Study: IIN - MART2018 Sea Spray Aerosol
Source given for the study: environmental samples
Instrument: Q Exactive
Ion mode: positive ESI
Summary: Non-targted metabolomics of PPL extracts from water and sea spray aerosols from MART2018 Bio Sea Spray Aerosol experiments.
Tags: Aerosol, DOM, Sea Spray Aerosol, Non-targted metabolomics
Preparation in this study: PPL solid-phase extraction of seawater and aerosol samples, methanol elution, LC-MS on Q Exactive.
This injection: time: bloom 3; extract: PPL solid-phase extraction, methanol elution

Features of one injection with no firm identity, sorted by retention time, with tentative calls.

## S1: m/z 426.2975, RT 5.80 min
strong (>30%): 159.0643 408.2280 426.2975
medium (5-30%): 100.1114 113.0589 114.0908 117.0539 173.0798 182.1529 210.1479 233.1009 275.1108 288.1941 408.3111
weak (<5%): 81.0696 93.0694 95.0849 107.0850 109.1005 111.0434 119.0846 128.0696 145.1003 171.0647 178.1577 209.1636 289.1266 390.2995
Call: Ion formula probably C27H40NO3+. The call may need more than this one scan.

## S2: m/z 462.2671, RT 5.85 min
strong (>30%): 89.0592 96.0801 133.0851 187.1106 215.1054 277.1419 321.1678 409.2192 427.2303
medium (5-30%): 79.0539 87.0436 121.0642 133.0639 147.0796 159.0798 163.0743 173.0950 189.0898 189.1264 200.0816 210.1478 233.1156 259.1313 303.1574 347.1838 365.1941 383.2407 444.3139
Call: Neutral losses: H2O + NH3 to 427.2303. Ion formula probably C22H40NO9+.

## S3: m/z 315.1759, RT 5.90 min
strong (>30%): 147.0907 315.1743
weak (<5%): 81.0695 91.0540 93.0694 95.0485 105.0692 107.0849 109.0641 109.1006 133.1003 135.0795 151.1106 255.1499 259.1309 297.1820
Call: Fragments with one fitting formula: 133.1003 C10H13+, 109.1006 C8H13+, 81.0695 C6H9+.

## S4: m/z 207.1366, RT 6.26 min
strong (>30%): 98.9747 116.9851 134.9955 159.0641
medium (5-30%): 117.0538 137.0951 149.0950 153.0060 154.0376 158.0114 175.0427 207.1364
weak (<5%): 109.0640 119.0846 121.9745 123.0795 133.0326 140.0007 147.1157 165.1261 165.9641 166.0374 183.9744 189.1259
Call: Ion formula probably C13H19O2+. Some main peaks are unassigned, so the spectrum may be mixed.

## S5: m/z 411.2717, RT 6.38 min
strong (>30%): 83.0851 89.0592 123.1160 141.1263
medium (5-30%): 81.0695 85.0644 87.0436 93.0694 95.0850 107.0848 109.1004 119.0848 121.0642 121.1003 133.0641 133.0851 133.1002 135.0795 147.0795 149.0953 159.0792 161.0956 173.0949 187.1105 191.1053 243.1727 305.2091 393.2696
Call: Ion formula probably C23H39O6+.

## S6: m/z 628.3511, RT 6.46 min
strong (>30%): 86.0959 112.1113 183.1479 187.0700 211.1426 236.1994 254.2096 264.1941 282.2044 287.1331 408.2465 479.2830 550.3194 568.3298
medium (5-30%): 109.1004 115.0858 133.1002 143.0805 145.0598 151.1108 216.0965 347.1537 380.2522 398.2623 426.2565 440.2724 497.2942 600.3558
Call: Neutral losses: CO to 600.3558, C2H4O2 to 568.3298. Fragments with one fitting formula: 151.1108 C10H15O+, 112.1113 C7H14N+, 86.0959 C5H12N+. Often a marker: 86.0959 (leucine or isoleucine immonium); isomers are possible.

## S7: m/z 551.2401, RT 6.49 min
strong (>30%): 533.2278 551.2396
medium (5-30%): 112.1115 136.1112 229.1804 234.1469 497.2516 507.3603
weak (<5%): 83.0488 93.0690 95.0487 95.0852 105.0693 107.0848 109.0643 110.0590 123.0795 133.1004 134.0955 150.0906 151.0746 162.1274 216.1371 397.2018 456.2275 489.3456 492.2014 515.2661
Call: Fragments with one fitting formula: 136.1112 C9H14N+, 112.1115 C7H14N+, 93.0690 C7H9+.

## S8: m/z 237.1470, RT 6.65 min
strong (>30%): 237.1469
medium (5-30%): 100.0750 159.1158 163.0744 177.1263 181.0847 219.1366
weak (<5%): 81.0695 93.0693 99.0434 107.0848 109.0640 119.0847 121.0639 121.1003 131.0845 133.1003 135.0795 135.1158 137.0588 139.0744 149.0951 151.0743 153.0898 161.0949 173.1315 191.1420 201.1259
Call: Neutral losses: H2O to 219.1366, C4H8 to 181.0847, C2H4O2 to 177.1263, CH2O2 + H2O to 173.1315. Likely formula C14H20O3 ([M+H]+, ion C14H21O3+).
